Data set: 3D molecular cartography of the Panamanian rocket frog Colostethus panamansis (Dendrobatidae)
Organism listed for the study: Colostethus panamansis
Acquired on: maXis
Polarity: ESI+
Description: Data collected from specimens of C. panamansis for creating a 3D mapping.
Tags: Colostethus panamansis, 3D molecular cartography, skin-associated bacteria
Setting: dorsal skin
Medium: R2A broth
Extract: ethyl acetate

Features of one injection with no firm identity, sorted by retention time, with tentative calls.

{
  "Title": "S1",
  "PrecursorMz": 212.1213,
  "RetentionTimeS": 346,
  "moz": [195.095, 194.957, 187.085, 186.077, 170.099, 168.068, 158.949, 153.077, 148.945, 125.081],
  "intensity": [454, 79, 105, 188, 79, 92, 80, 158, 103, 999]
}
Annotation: Neutral losses: NH3 to 195.095. Formula: undetermined. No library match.

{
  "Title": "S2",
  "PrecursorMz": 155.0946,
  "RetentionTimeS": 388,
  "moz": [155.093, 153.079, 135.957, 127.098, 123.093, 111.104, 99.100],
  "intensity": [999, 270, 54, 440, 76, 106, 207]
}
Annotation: Neutral losses: CO2 to 111.104. Formula: undetermined. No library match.

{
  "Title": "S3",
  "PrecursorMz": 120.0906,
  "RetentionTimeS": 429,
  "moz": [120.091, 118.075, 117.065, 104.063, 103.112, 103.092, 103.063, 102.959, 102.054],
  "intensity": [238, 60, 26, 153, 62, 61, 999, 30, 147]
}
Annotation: Neutral losses: NH3 to 103.063. Formula: undetermined. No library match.

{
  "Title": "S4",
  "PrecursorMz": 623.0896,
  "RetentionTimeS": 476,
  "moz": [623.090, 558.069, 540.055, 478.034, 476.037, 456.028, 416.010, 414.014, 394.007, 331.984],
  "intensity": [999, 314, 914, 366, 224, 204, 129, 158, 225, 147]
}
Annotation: Ranked ion formulas (unconfirmed): C18H29N2O18P2+, score 0.08. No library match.

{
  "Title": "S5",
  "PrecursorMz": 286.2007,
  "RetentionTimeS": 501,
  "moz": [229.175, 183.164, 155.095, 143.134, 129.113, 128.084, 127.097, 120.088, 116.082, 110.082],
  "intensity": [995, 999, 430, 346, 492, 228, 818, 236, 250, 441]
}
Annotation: Formula: undetermined. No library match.

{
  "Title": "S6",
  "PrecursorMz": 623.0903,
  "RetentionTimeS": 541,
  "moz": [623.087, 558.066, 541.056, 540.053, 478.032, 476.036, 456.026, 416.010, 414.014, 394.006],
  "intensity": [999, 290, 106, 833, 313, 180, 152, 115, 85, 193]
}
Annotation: Ranked ion formulas (unconfirmed): C18H29N2O18P2+, score 0.08. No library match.

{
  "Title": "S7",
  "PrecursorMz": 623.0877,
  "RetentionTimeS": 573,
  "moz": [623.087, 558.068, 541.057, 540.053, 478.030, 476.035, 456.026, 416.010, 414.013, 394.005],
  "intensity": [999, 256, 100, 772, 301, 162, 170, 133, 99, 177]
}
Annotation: Ranked ion formulas (unconfirmed): C18H29N2O18P2+, score 0.12. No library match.

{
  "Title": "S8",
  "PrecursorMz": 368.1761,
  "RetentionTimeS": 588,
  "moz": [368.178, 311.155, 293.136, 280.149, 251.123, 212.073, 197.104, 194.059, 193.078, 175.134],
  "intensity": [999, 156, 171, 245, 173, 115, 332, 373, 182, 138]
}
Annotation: Formula: undetermined. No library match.
